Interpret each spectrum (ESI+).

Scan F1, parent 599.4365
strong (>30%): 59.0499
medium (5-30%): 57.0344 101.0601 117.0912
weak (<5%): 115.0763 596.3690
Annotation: [M+H]+ of C30H62O11; a weak lead is CC(O)COC(C)COC(C)COC(C)COC(C)COCC(C)OCC(C)OCC(C)OCC(C)OCC(C)O or something close to it. Class: Organooxygen compounds. Observed at 8.4 min.
Annotated peaks: 57.0344: C3H5O+; 59.0499: C3H7O+; 101.0601: C5H9O2+; 117.0912: C6H13O2+
Ranked candidates for C30H62O11 [M+H]+: PPG (10), CC(O)COC(C)COC(C)COC(C)COC(C)COC(C)COC(C)COC(C)COC(C)COC(C)CO 30%; CC(O)COC(C)COC(C)COC(C)COC(C)COCC(C)OCC(C)OCC(C)OCC(C)OCC(C)O 13%; not listed 57%

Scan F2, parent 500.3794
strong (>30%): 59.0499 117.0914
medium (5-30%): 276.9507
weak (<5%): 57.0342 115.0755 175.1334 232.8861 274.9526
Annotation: [M+NH4]+ of C24H50O9, probably PPG (8), CC(O)COC(C)COC(C)COC(C)COC(C)COC(C)COC(C)COC(C)CO. Class: Organooxygen compounds. Observed at 8.5 min.
Annotated peaks: 57.0342: C3H5O+; 59.0499: C3H7O+; 117.0914: C6H13O2+
Ranked candidates for C24H50O9 [M+NH4]+: PPG (8), CC(O)COC(C)COC(C)COC(C)COC(C)COC(C)COC(C)COC(C)CO 72%; CC(O)COC(C)COC(C)COC(C)COCC(C)OCC(C)OCC(C)OCC(C)O 6%; not listed 22%

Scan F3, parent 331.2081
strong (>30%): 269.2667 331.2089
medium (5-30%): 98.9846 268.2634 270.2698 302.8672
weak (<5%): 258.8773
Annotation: Ion formula probably C15H32NaO6+. Another ion of the same compound would help confirm this. Some main peaks are unassigned, so the spectrum may be mixed. Observed at 8.4 min.

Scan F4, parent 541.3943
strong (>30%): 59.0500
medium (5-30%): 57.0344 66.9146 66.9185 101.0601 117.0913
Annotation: [M+H]+ of C27H56O10, probably PPG (9), CC(O)COC(C)COC(C)COC(C)COC(C)COC(C)COC(C)COC(C)COC(C)CO. Class: Organooxygen compounds. Observed at 8.7 min.
Annotated peaks: 57.0344: C3H5O+; 59.0500: C3H7O+; 101.0601: C5H9O2+; 117.0913: C6H13O2+
Ranked candidates for C27H56O10 [M+H]+: PPG (9), CC(O)COC(C)COC(C)COC(C)COC(C)COC(C)COC(C)COC(C)COC(C)CO 71%; not listed 29%

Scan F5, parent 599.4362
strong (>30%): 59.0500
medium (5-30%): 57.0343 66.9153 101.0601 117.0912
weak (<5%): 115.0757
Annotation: [M+H]+ of C30H62O11; a weak lead is CC(O)COC(C)COC(C)COC(C)COC(C)COCC(C)OCC(C)OCC(C)OCC(C)OCC(C)O or something close to it. Class: Organooxygen compounds. Observed at 8.2 min.
Annotated peaks: 57.0343: C3H5O+; 59.0500: C3H7O+; 101.0601: C5H9O2+; 117.0912: C6H13O2+
Ranked candidates for C30H62O11 [M+H]+: PPG (10), CC(O)COC(C)COC(C)COC(C)COC(C)COC(C)COC(C)COC(C)COC(C)COC(C)CO 30%; CC(O)COC(C)COC(C)COC(C)COC(C)COCC(C)OCC(C)OCC(C)OCC(C)OCC(C)O 13%; not listed 57%

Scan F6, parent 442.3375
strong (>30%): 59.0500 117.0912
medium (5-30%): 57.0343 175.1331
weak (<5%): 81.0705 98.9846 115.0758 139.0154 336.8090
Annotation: [M+NH4]+ of C21H44O8, probably PPG (7), CC(O)COC(C)COC(C)COC(C)COC(C)COC(C)COC(C)CO. Class: Organooxygen compounds. Observed at 8.7 min.
Annotated peaks: 57.0343: C3H5O+; 59.0500: C3H7O+; 117.0912: C6H13O2+; 175.1331: C9H19O3+
Ranked candidates for C21H44O8 [M+NH4]+: PPG (7), CC(O)COC(C)COC(C)COC(C)COC(C)COC(C)COC(C)CO 84%; CC(O)COCC(C)OCC(C)OCC(C)OCC(C)OCC(C)OCC(C)O 3%; not listed 13%

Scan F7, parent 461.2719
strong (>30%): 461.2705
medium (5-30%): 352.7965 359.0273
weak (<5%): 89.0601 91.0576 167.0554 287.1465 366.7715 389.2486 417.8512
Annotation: Likely siloxane background ion. A better scan would help confirm this. Observed at 8.5 min.

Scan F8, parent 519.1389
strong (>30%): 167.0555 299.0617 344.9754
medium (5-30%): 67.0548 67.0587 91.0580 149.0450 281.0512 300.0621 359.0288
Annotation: Low-mass fragments fit 149.0450 C5H9O5+, 67.0548 C5H7+. Formula: undetermined. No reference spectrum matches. Observed at 8.3 min.

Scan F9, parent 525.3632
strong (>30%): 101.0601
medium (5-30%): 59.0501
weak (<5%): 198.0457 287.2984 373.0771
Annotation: Ion formula probably C26H53O10+. Observed at 8.5 min.
Annotated peaks: 59.0501: C3H7O+; 101.0601: C5H9O2+
Ranked candidates for C26H52O10 [M+H]+: CC(=O)OCCCOCCCOCCCOCCCOCCCOCCCOCCCOCCCO 20%; CCCCCCCOCCOCCOCCOCCOCCOCCOCCOCCC(=O)OCC 4%; not listed 76%

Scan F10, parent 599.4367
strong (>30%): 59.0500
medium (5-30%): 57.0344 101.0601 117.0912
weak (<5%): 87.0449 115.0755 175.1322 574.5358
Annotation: [M+H]+ of C30H62O11; a weak lead is CC(O)COC(C)COC(C)COC(C)COC(C)COCC(C)OCC(C)OCC(C)OCC(C)OCC(C)O or something close to it. Class: Organooxygen compounds. Observed at 8.7 min.
Annotated peaks: 57.0344: C3H5O+; 59.0500: C3H7O+; 101.0601: C5H9O2+; 117.0912: C6H13O2+
Ranked candidates for C30H62O11 [M+H]+: PPG (10), CC(O)COC(C)COC(C)COC(C)COC(C)COC(C)COC(C)COC(C)COC(C)COC(C)CO 30%; CC(O)COC(C)COC(C)COC(C)COC(C)COCC(C)OCC(C)OCC(C)OCC(C)OCC(C)O 13%; not listed 57%

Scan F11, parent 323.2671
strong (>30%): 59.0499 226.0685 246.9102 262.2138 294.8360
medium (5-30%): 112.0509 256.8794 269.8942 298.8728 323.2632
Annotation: Ion formula probably C17H36N2NaO2+. Some main peaks are unassigned, so the spectrum may be mixed. Observed at 8.5 min.

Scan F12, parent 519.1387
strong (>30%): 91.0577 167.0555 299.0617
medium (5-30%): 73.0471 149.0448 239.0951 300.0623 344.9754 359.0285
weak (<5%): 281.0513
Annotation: Likely siloxane background ion. Observed at 8.5 min.

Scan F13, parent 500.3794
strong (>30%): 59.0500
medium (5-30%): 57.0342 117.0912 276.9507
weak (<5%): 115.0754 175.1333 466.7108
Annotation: [M+NH4]+ of C24H50O9, probably PPG (8), CC(O)COC(C)COC(C)COC(C)COC(C)COC(C)COC(C)COC(C)CO. Class: Organooxygen compounds. Observed at 8.6 min.
Annotated peaks: 57.0342: C3H5O+; 59.0500: C3H7O+; 117.0912: C6H13O2+
Ranked candidates for C24H50O9 [M+NH4]+: PPG (8), CC(O)COC(C)COC(C)COC(C)COC(C)COC(C)COC(C)COC(C)CO 72%; CC(O)COC(C)COC(C)COC(C)COCC(C)OCC(C)OCC(C)OCC(C)O 6%; not listed 22%

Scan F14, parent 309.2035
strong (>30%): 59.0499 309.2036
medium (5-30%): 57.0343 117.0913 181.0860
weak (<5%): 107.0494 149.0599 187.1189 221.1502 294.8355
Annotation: [M+Na]+ of C16H30O4; best candidate, uncertain: 2,2,4-Trimethyl-1,3-pentadienol diisobutyrate, CC(C)C(=O)OCC(C)(C)C(OC(=O)C(C)C)C(C)C. Observed at 8.4 min.
Annotated peaks: 57.0343: C3H5O+; 59.0499: C3H7O+; 117.0913: C6H13O2+; 309.2036: precursor
Ranked candidates for C16H30O4 [M+Na]+: 2,2,4-Trimethyl-1,3-pentadienol diisobutyrate, CC(C)C(=O)OCC(C)(C)C(OC(=O)C(C)C)C(C)C 52%; not listed 48%

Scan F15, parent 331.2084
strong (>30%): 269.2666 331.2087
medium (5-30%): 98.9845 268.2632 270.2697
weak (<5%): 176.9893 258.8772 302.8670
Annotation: Ion formula C15H32NaO6+; adduct and structure open. Another ion of the same compound would help confirm this. Some main peaks are unassigned, so the spectrum may be mixed. Observed at 8.5 min.

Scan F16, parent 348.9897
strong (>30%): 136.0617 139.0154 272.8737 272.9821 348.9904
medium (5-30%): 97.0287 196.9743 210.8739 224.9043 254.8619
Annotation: [M+Na]+ of C9H18Cl3O4P; best candidate, uncertain: Tris(1-chloro-2-propyl)phosphate, CC(CCl)OP(=O)(OC(C)CCl)OC(C)CCl. Observed at 8.6 min.

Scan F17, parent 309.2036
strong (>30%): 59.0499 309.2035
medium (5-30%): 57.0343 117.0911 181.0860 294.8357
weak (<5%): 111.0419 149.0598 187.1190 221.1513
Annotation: [M+Na]+ of C16H30O4; best candidate, uncertain: 2,2,4-Trimethyl-1,3-pentadienol diisobutyrate, CC(C)C(=O)OCC(C)(C)C(OC(=O)C(C)C)C(C)C. Observed at 8.3 min.
Annotated peaks: 57.0343: C3H5O+; 59.0499: C3H7O+; 117.0911: C6H13O2+; 309.2035: precursor
Ranked candidates for C16H30O4 [M+Na]+: 2,2,4-Trimethyl-1,3-pentadienol diisobutyrate, CC(C)C(=O)OCC(C)(C)C(OC(=O)C(C)C)C(C)C 52%; not listed 48%

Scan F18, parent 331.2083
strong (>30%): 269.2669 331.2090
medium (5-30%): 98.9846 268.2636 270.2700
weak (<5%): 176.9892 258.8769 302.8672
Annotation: Ion formula probably C15H32NaO6+. Another ion of the same compound would help confirm this. Some main peaks are unassigned, so the spectrum may be mixed. Observed at 8.6 min.

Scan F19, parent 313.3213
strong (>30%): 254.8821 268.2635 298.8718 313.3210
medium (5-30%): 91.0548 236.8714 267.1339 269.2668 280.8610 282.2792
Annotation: Likely N-[3-(dimethylamino)propyl]tetradecanamide, CCCCCCCCCCCCCC(=O)NCCCN(C)C or a close isomer (C19H40N2O, [M+H]+). Observed at 8.5 min.

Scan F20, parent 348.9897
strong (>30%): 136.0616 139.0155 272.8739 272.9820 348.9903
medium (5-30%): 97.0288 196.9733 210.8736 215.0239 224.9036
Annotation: Ion formula C9H18Cl3NaO4P+; adduct and structure open. A better scan would help confirm this. Observed at 8.4 min.

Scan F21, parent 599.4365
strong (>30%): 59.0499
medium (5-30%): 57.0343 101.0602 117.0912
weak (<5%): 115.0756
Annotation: [M+H]+ of C30H62O11; a weak lead is CC(O)COC(C)COC(C)COC(C)COC(C)COCC(C)OCC(C)OCC(C)OCC(C)OCC(C)O or something close to it. Class: Organooxygen compounds. Observed at 8.3 min.
Annotated peaks: 57.0343: C3H5O+; 59.0499: C3H7O+; 101.0602: C5H9O2+; 117.0912: C6H13O2+
Ranked candidates for C30H62O11 [M+H]+: PPG (10), CC(O)COC(C)COC(C)COC(C)COC(C)COC(C)COC(C)COC(C)COC(C)COC(C)CO 30%; CC(O)COC(C)COC(C)COC(C)COC(C)COCC(C)OCC(C)OCC(C)OCC(C)OCC(C)O 13%; not listed 57%

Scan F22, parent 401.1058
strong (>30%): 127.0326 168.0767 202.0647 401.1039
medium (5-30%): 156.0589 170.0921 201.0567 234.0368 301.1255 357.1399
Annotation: Low-mass fragments fit 168.0767 C7H10N3O2+. Ranked ion formulas (unconfirmed): C14H21N6O4S2+ (score 0.12, explains 76%). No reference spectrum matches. Observed at 8.7 min.

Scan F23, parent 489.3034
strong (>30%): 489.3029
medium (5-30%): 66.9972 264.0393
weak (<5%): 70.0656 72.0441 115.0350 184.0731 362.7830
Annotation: Low-mass fragments fit 72.0441 C3H6NO+, 70.0656 C4H8N+. Formula: undetermined. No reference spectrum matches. Observed at 8.3 min.

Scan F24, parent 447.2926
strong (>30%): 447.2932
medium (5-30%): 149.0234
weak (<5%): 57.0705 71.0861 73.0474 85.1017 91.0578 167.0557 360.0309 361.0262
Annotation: Ion formula C21H44NaO8+; adduct and structure open. Another ion of the same compound would help confirm this. Observed at 8.3 min.

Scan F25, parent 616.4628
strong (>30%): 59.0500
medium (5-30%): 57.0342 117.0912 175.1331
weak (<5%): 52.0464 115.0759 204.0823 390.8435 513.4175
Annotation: [M+NH4]+ of C30H62O11; best candidate, uncertain: PPG (10), CC(O)COC(C)COC(C)COC(C)COC(C)COC(C)COC(C)COC(C)COC(C)COC(C)CO. Class: Organooxygen compounds. Observed at 8.5 min.
Annotated peaks: 57.0342: C3H5O+; 59.0500: C3H7O+; 117.0912: C6H13O2+; 175.1331: C9H19O3+
Ranked candidates for C30H62O11 [M+NH4]+: PPG (10), CC(O)COC(C)COC(C)COC(C)COC(C)COC(C)COC(C)COC(C)COC(C)COC(C)CO 58%; CC(O)COC(C)COC(C)COC(C)COC(C)COCC(C)OCC(C)OCC(C)OCC(C)OCC(C)O 6%; not listed 36%

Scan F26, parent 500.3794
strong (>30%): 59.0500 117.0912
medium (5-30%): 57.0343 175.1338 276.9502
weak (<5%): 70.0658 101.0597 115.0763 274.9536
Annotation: [M+NH4]+ of C24H50O9, probably PPG (8), CC(O)COC(C)COC(C)COC(C)COC(C)COC(C)COC(C)COC(C)CO. Class: Organooxygen compounds. Observed at 8.4 min.
Annotated peaks: 57.0343: C3H5O+; 59.0500: C3H7O+; 117.0912: C6H13O2+; 175.1338: C9H19O3+
Ranked candidates for C24H50O9 [M+NH4]+: PPG (8), CC(O)COC(C)COC(C)COC(C)COC(C)COC(C)COC(C)COC(C)CO 71%; CC(O)COC(C)COC(C)COC(C)COCC(C)OCC(C)OCC(C)OCC(C)O 6%; not listed 23%

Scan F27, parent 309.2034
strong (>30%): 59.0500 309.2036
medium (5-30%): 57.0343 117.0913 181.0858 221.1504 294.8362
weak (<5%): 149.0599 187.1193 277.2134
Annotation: [M+Na]+ of C16H30O4; best candidate, uncertain: 2,2,4-Trimethyl-1,3-pentadienol diisobutyrate, CC(C)C(=O)OCC(C)(C)C(OC(=O)C(C)C)C(C)C. Observed at 8.4 min.
Annotated peaks: 57.0343: C3H5O+; 59.0500: C3H7O+; 117.0913: C6H13O2+; 309.2036: precursor
Ranked candidates for C16H30O4 [M+Na]+: 2,2,4-Trimethyl-1,3-pentadienol diisobutyrate, CC(C)C(=O)OCC(C)(C)C(OC(=O)C(C)C)C(C)C 52%; not listed 48%

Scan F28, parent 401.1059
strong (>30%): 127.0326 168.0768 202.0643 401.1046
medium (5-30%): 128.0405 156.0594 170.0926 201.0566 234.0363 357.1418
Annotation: Low-mass fragments fit 170.0926 C7H12N3O2+, 168.0768 C7H10N3O2+. Ranked ion formulas (unconfirmed): C14H21N6O4S2+ (score 0.24, explains 87%). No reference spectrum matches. Observed at 8.5 min.

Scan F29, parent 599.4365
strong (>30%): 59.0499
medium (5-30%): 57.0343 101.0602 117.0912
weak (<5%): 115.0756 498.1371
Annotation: [M+H]+ of C30H62O11; a weak lead is CC(O)COC(C)COC(C)COC(C)COC(C)COCC(C)OCC(C)OCC(C)OCC(C)OCC(C)O or something close to it. Class: Organooxygen compounds. Observed at 8.5 min.
Annotated peaks: 57.0343: C3H5O+; 59.0499: C3H7O+; 101.0602: C5H9O2+; 117.0912: C6H13O2+
Ranked candidates for C30H62O11 [M+H]+: PPG (10), CC(O)COC(C)COC(C)COC(C)COC(C)COC(C)COC(C)COC(C)COC(C)COC(C)CO 30%; CC(O)COC(C)COC(C)COC(C)COC(C)COCC(C)OCC(C)OCC(C)OCC(C)OCC(C)O 13%; not listed 57%

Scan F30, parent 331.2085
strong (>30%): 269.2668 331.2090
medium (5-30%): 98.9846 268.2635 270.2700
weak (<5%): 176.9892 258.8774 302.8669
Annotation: Ion formula C15H32NaO6+; adduct and structure open. Another ion of the same compound would help confirm this. Some main peaks are unassigned, so the spectrum may be mixed. Observed at 8.3 min.

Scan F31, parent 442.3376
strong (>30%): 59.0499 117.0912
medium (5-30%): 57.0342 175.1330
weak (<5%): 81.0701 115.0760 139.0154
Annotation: [M+NH4]+ of C21H44O8, probably PPG (7), CC(O)COC(C)COC(C)COC(C)COC(C)COC(C)COC(C)CO. Class: Organooxygen compounds. Observed at 8.3 min.
Annotated peaks: 57.0342: C3H5O+; 59.0499: C3H7O+; 117.0912: C6H13O2+; 175.1330: C9H19O3+
Ranked candidates for C21H44O8 [M+NH4]+: PPG (7), CC(O)COC(C)COC(C)COC(C)COC(C)COC(C)COC(C)CO 85%; CC(O)COCC(C)OCC(C)OCC(C)OCC(C)OCC(C)OCC(C)O 3%; not listed 12%

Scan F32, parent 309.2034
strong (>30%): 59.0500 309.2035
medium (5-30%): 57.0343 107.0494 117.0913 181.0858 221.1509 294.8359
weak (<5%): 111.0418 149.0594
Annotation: [M+Na]+ of C16H30O4; best candidate, uncertain: 2,2,4-Trimethyl-1,3-pentadienol diisobutyrate, CC(C)C(=O)OCC(C)(C)C(OC(=O)C(C)C)C(C)C. Observed at 8.6 min.
Annotated peaks: 57.0343: C3H5O+; 59.0500: C3H7O+; 107.0494: C7H7O+; 111.0418: C4H8NaO2+; 117.0913: C6H13O2+; 309.2035: precursor
Ranked candidates for C16H30O4 [M+Na]+: 2,2,4-Trimethyl-1,3-pentadienol diisobutyrate, CC(C)C(=O)OCC(C)(C)C(OC(=O)C(C)C)C(C)C 52%; not listed 48%

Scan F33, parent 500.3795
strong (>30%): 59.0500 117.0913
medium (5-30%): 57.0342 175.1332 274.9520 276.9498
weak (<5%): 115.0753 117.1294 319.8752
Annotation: [M+NH4]+ of C24H50O9, probably PPG (8), CC(O)COC(C)COC(C)COC(C)COC(C)COC(C)COC(C)COC(C)CO. Class: Organooxygen compounds. Observed at 8.3 min.
Annotated peaks: 57.0342: C3H5O+; 59.0500: C3H7O+; 117.0913: C6H13O2+; 175.1332: C9H19O3+
Ranked candidates for C24H50O9 [M+NH4]+: PPG (8), CC(O)COC(C)COC(C)COC(C)COC(C)COC(C)COC(C)COC(C)CO 71%; CC(O)COC(C)COC(C)COC(C)COCC(C)OCC(C)OCC(C)OCC(C)O 6%; not listed 23%

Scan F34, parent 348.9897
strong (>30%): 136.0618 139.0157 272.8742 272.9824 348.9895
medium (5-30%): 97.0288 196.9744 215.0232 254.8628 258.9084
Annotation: Likely Tris(1-chloro-2-propyl)phosphate, CC(CCl)OP(=O)(OC(C)CCl)OC(C)CCl or a close isomer (C9H18Cl3O4P, [M+Na]+). Observed at 8.5 min.

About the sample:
Organism: Vulcanidas insolatus
Acquired on: Q Exactive
Preparation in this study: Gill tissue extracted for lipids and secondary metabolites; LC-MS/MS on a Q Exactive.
Material: gill tissue
Title: Bathymodiolus comp
